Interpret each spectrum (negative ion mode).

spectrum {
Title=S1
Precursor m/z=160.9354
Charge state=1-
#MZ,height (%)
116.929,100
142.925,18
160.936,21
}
Reads as inorganic or metal-containing ion. Estimated probability 0.80. tR 0.3 min. Energy setting: 40.

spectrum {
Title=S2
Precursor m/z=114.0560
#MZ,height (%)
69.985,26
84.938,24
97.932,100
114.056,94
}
Ion formula C5H8NO2-; adduct and structure open. Much of the strong signal is not assigned to this ion. tR 0.3 min. Energy setting: 40.

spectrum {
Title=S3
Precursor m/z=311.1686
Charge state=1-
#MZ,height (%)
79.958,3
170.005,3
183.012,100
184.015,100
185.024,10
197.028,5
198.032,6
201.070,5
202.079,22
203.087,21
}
Ion C17H27O3S-, likely [M-H]- of C17H28O3S; structure open. Much of the strong signal is not assigned to this ion. tR 0.4 min. Energy setting: 40.

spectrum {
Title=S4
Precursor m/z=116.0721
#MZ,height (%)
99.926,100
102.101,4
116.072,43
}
Tentative composition C5H10NO2-. This scan alone may not settle the call. tR 0.4 min. Energy setting: 30.

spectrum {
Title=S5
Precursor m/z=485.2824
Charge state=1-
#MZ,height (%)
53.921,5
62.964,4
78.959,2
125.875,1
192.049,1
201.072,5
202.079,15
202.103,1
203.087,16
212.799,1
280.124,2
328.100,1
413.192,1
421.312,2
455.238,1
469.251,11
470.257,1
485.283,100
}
Tentative composition C29H42O4P-. Estimated probability 0.57. tR 0.4 min. Energy setting: 40.
Structure candidates for C29H43O4P [M-H]-, most likely first: 0.34 CC(C)(C)c1cc2c(c(C(C)(C)C)c1)OP(=O)(O)Oc1c(cc(C(C)(C)C)cc1C(C)(C)C)C2; 0.66 something else
Peak formulas, by exact mass: 485.283 = C29H42O4P- precursor; 469.251 = C28H38O4P- (loss of CH4); 280.124 = C15H21O3P-•; 78.959 = O3P-

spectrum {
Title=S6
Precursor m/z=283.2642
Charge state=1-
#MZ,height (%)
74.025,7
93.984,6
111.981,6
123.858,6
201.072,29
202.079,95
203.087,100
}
Ion formula C18H35O2-; adduct and structure open. Possibly formed in the source. Much of the strong signal is not assigned to this ion. tR 0.5 min. Energy setting: 40.

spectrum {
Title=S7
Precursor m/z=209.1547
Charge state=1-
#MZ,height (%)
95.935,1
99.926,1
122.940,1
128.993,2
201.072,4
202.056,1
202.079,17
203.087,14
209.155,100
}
Ion formula C13H21O2-; adduct and structure open. Possibly formed in the source. tR 0.5 min. Energy setting: 40.

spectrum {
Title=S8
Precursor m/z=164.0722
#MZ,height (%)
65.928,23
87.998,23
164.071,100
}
Tentative composition C9H10NO2-. This scan alone may not settle the call. The spectrum may be mixed. tR 0.5 min. Energy setting: 10.

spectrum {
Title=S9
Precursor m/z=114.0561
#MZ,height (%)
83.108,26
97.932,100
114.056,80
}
Tentative composition C5H8NO2-. This scan alone may not settle the call. tR 0.5 min. Energy setting: 40.

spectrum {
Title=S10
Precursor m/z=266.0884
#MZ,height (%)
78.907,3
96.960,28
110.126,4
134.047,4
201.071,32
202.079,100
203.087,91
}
Tentative composition C10H12N5O4-. Much of the strong signal is not assigned to this ion. tR 0.5 min. Energy setting: 50.

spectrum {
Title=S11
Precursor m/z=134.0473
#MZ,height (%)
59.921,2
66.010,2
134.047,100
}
[M-H]- of C5H5N5; best candidate, uncertain: Adenine, Nc1nc[nH]c2ncnc1-2. This scan alone may not settle the call. Estimated probability 0.66. tR 0.5 min. Energy setting: 10.
Structure candidates for C5H5N5 [M-H]-, most likely first: 0.66 Adenine, Nc1nc[nH]c2ncnc1-2; 0.34 something else

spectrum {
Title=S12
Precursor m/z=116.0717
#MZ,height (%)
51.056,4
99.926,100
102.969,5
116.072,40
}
Ion formula C5H10NO2-; adduct and structure open. The spectrum may be mixed. tR 0.6 min. Energy setting: 30.

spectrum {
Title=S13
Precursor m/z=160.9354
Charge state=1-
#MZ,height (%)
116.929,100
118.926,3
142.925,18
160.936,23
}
Reads as inorganic or metal-containing ion. Estimated probability 0.80. tR 0.6 min. Energy setting: 40.

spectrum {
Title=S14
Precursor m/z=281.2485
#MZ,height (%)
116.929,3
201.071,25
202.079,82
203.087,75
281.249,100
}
Ion formula C18H33O2-; adduct and structure open. Possibly formed in the source. Much of the strong signal is not assigned to this ion. tR 0.6 min. Energy setting: 40.

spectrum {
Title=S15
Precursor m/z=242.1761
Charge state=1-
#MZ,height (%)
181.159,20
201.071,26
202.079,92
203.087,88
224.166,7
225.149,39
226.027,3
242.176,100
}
Ion C13H24NO3-, likely [M-H]- of C13H25NO3; structure open. Much of the strong signal is not assigned to this ion. tR 0.7 min. Energy setting: 40.

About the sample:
MS platform: Thermo Orbitrap Exploris 120
Run type: pooled QC
Run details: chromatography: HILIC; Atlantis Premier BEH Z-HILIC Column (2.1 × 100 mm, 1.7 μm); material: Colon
Project: Metabolic Flux Analysis of Glycolysis and the Pentose Phosphate Pathway Using U-¹³C-Glucose Stable Isotope Tracing in WT type and TIGAR-knockout HIEC-6 cells
